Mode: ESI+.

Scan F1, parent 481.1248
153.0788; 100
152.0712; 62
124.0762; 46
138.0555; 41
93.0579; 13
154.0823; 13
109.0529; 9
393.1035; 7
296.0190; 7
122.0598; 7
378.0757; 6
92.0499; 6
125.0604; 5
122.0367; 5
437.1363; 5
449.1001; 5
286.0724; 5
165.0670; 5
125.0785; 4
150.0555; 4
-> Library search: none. Ranked ion formulas (unconfirmed): C24H21N2O9+ (88% of fragment height). By mass alone: 152.0712 C8H10NO2+, 138.0555 C7H8NO2+, 125.0604 C7H9O2+, 124.0762 C7H10NO+, 92.0499 C6H6N+. RT = 4.5 min

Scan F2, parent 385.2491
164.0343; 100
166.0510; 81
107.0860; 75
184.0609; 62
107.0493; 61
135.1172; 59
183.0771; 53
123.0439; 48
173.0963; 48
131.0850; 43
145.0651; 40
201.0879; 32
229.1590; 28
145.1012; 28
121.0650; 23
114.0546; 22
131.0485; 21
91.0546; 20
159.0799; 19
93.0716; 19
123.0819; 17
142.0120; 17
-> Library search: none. Ranked ion formulas (unconfirmed): C23H33N2O3+ (70% of fragment height). By mass alone: 145.1012 C11H13+, 135.1172 C10H15+, 121.0650 C8H9O+, 107.0860 C8H11+, 91.0546 C7H7+. Possible markers: 91.0546 (benzyl or tropylium). RT = 4.5 min

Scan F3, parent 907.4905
485.2151; 100
503.2274; 59
486.2148; 38
504.2313; 34 <C20H34N5O10+>
294.2450; 24 <C18H32NO2+>
420.1911; 23
277.2154; 20 <C14H25N6+>
405.2722; 15
907.4886; 12 <precursor>
209.0479; 11 <C13H7NO2+•>
123.0411; 10
559.3500; 9
889.4805; 9
457.2173; 8
258.1226; 8
281.1454; 8
287.0943; 8 <C17H11N4O+>
123.0822; 7
406.2818; 7
487.2285; 7
428.1862; 6
197.0801; 6
-> Likely Aselacin C, CCCCCC=CC=CC(=O)CCCCCCCC(=O)NC(CCC(N)=O)C(=O)NC1C(=O)NCCC(=O)NC(Cc2c[nH]c3ccccc23)C(=O)NC(CO)C(=O)NCC(=O)OC1C or a close isomer (C46H66N8O11, [M+H]+). RT = 4.7 min.
Structure candidates for C46H66N8O11 [M+H]+, most likely first: Aselacin C, CCCCCC=CC=CC(=O)CCCCCCCC(=O)NC(CCC(N)=O)C(=O)NC1C(=O)NCCC(=O)NC(Cc2c[nH]c3ccccc23)C(=O)NC(CO)C(=O)NCC(=O)OC1C: 0.71; not listed: 0.29

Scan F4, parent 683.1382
325.0700; 100 <C16H14NaO6+>
264.2401; 24
326.0756; 23
263.2350; 21
209.0788; 20 <C9H14NaO4+>
338.2774; 18
353.0688; 17
237.1109; 16
294.0539; 16 <C17H10O5+•>
123.0419; 15
287.0918; 15 <C16H15O5+>
300.0576; 14
299.0540; 13 <C14H12NaO6+>
288.0927; 13
251.1258; 12
97.0645; 11 <C6H9O+>
223.0945; 11 <C10H16NaO4+>
123.0811; 10
246.2364; 10
181.0845; 10 <C8H14NaO3+>
137.0568; 10
379.1773; 9
-> Ion formula probably C34H28NaO14+. RT = 4.7 min

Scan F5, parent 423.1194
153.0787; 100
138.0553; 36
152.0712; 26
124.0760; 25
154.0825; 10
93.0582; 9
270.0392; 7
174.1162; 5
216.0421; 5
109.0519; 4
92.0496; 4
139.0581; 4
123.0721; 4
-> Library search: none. No confident formula. By mass alone: 152.0712 C8H10NO2+, 138.0553 C7H8NO2+, 124.0760 C7H10NO+. RT = 4.7 min

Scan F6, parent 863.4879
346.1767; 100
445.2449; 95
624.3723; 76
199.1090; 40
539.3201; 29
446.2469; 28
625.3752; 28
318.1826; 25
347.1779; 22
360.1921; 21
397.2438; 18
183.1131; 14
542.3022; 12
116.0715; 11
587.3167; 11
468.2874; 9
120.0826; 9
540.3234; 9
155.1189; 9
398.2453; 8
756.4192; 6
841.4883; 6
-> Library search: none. No confident formula. By mass alone: 155.1189 C8H15N2O+, 116.0715 C5H10NO2+. RT = 4.8 min

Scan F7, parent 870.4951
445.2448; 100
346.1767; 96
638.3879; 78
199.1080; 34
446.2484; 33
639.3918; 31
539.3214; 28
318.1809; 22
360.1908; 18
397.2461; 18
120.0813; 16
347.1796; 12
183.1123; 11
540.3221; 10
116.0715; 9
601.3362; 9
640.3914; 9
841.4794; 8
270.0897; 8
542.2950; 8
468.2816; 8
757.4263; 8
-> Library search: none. No confident formula. By mass alone: 120.0813 C8H10N+, 116.0715 C5H10NO2+. Possible markers: 120.0813 (phenylalanine immonium). RT = 4.8 min

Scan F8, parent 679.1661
299.0560; 100 <C16H11O6+>
287.0932; 97 <C16H15O5+>
272.0699; 55 <C15H12O5+•>
331.0790; 29
271.0622; 26 <C15H11O5+>
123.0803; 20
97.0638; 20
123.0408; 15
181.0835; 15
137.0573; 15
288.0960; 15
209.0492; 14
153.0931; 13
237.1070; 13
273.0790; 13
211.0940; 13
293.1367; 13
95.0874; 13
151.0742; 13
157.0873; 13 <C8H13O3+>
367.1924; 12
193.0884; 11
-> [M+H]+ of C34H30O15; a weak lead is Geomycin B, COC(=O)c1cc(OC(=O)c2c(O)cc(C)cc2Oc2c(OC)cc(O)cc2C(=O)OC)cc(OC)c1Oc1cc(C)cc(O)c1C(=O)O or something close to it. Class: Depsides and depsidones. A better scan would help confirm this. RT = 4.8 min.
Structure candidates for C34H30O15 [M+H]+, most likely first: Geomycin B, COC(=O)c1cc(OC(=O)c2c(O)cc(C)cc2Oc2c(OC)cc(O)cc2C(=O)OC)cc(OC)c1Oc1cc(C)cc(O)c1C(=O)O: 0.32; not listed: 0.68

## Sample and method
Species: Cladorrhinum flexuosum
Mass spectrometer: impact HD
Study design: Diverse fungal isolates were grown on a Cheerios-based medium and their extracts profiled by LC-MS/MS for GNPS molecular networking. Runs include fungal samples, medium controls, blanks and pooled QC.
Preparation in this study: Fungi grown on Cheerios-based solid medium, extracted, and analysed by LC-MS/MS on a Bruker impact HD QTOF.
Material: fungal culture extract
Medium: Cheerios-based medium
Project: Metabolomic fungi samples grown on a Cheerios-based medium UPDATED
Keywords: Metabolomic, fungi, Microbes, Cheerios
MassIVE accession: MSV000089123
